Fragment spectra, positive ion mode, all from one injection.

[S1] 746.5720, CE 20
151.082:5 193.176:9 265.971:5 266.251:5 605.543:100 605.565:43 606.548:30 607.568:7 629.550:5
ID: Ion formula probably C41H81NO8P+. Likely class: Glycerophospholipids. Confidence 0.80. Retention time: 4.9 min.
Fragment ions: 607.568 = C39H75O4+; 605.565 = C36H78O4P+

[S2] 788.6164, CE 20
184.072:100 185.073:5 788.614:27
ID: Ion C44H87NO8P+, likely [M+H]+ of C44H86NO8P; structure open. Likely class: Glycerophospholipids. Confidence 0.87. Retention time: 5.0 min.
Fragment ions: 788.614 = C44H87NO8P+ precursor; 184.072 = C5H15NO4P+

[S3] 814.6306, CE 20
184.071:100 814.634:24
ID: Ion formula C46H89NO8P+; adduct and structure open. A better scan would help confirm this. Retention time: 5.0 min.

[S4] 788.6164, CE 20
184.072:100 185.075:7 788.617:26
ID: Ion C44H87NO8P+, likely [M+H]+ of C44H86NO8P; structure open. Likely class: Glycerophospholipids. Confidence 0.85. Retention time: 5.0 min.
Fragment ions: 788.617 = C44H87NO8P+ precursor; 184.072 = C5H15NO4P+

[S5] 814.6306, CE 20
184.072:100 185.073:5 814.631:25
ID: Ion formula probably C46H89NO8P+. Likely class: Glycerophospholipids. Confidence 0.88. Retention time: 5.0 min.

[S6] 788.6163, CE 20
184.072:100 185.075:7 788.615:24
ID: Ion C44H87NO8P+, likely [M+H]+ of C44H86NO8P; structure open. Likely class: Glycerophospholipids. Confidence 0.85. Retention time: 5.0 min.
Fragment ions: 788.615 = C44H87NO8P+ precursor; 184.072 = C5H15NO4P+

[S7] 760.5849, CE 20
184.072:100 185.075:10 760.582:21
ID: Ion formula probably C42H83NO8P+. Likely class: Glycerophospholipids. Confidence 0.88. Retention time: 5.0 min.

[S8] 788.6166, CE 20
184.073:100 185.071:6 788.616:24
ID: Ion C44H87NO8P+, likely [M+H]+ of C44H86NO8P; structure open. Likely class: Glycerophospholipids. Confidence 0.87. Retention time: 5.0 min.
Fragment ions: 788.616 = C44H87NO8P+ precursor; 184.073 = C5H15NO4P+

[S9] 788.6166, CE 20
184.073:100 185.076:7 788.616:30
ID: Likely the lipid PC 36:1 (C44H86NO8P, [M+H]+). Confidence 0.85. Retention time: 5.0 min.
Fragment ions: 788.616 = C44H87NO8P+ precursor; 184.073 = C5H15NO4P+

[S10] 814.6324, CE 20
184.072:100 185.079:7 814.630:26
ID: Ion C46H89NO8P+, likely [M+H]+ of C46H88NO8P; structure open. Confidence 0.81. Retention time: 5.0 min.
Fragment ions: 814.630 = C46H89NO8P+ precursor; 184.072 = C5H15NO4P+

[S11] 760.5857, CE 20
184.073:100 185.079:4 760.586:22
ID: Likely the lipid PC 34:1 (C42H82NO8P, [M+H]+). Confidence 0.88. Retention time: 5.0 min.
Fragment ions: 760.586 = C42H83NO8P+ precursor; 184.073 = C5H15NO4P+

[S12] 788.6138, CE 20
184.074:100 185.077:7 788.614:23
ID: Likely the lipid PC 36:1 (C44H86NO8P, [M+H]+). Confidence 0.85. Retention time: 5.0 min.
Fragment ions: 788.614 = C44H87NO8P+ precursor; 184.074 = C5H15NO4P+

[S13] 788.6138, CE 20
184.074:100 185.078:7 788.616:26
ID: Likely the lipid PC 36:1 (C44H86NO8P, [M+H]+). Confidence 0.85. Retention time: 5.1 min.
Fragment ions: 788.616 = C44H87NO8P+ precursor; 184.074 = C5H15NO4P+

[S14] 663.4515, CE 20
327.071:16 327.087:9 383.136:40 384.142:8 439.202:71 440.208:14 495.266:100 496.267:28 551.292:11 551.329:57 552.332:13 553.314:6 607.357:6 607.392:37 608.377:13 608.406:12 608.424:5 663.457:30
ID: Likely Tris(2,4-di-tert-butylphenyl)phosphate, CC(C)(C)c1ccc(OP(=O)(Oc2ccc(C(C)(C)C)cc2C(C)(C)C)Oc2ccc(C(C)(C)C)cc2C(C)(C)C)c(C(C)(C)C)c1 (C42H63O4P, [M+H]+). Likely class: Organic phosphoric acids and derivatives. Confidence 0.81. Retention time: 5.1 min.
Possible structures for C42H63O4P [M+H]+ (probability): Tris(2,4-di-tert-butylphenyl)phosphate, CC(C)(C)c1ccc(OP(=O)(Oc2ccc(C(C)(C)C)cc2C(C)(C)C)Oc2ccc(C(C)(C)C)cc2C(C)(C)C)c(C(C)(C)C)c1 (0.81); other (0.19)
Fragment ions: 663.457 = C42H64O4P+ precursor; 607.392 = C38H56O4P+ (loss of C4H8); 551.329 = C34H48O4P+; 495.266 = C30H40O4P+; 439.202 = C26H32O4P+

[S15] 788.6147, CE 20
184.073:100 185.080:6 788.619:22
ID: Ion C44H87NO8P+, likely [M+H]+ of C44H86NO8P; structure open. Likely class: Glycerophospholipids. Confidence 0.87. Retention time: 5.1 min.
Fragment ions: 788.619 = C44H87NO8P+ precursor; 184.073 = C5H15NO4P+

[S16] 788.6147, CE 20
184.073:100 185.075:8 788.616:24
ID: Ion C44H87NO8P+, likely [M+H]+ of C44H86NO8P; structure open. Likely class: Glycerophospholipids. Confidence 0.88. Retention time: 5.1 min.
Fragment ions: 788.616 = C44H87NO8P+ precursor; 184.073 = C5H15NO4P+

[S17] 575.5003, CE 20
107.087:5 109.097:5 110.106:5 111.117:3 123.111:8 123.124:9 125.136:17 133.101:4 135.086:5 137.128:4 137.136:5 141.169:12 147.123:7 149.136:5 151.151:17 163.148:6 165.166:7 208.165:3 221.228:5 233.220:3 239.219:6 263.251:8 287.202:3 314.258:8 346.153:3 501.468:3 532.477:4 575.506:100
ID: Ion formula probably C37H67O4+. A better scan would help confirm this. Retention time: 5.1 min.

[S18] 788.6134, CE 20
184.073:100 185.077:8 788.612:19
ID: Ion C44H87NO8P+, likely [M+H]+ of C44H86NO8P; structure open. Likely class: Glycerophospholipids. Confidence 0.84. Retention time: 5.1 min.
Fragment ions: 788.612 = C44H87NO8P+ precursor; 184.073 = C5H15NO4P+

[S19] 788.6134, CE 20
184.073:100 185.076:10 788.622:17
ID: Ion C44H87NO8P+, likely [M+H]+ of C44H86NO8P; structure open. Likely class: Glycerophospholipids. Confidence 0.85. Retention time: 5.1 min.
Fragment ions: 788.622 = C44H87NO8P+ precursor; 184.073 = C5H15NO4P+

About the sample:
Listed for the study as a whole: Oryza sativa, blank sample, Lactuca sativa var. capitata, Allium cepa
Instrument: Waters Xevo G2 Q-Tof
Run details: organism: Basella alba; growth med: soil (promix and vermiculite); tissue: leaf, stem
Title: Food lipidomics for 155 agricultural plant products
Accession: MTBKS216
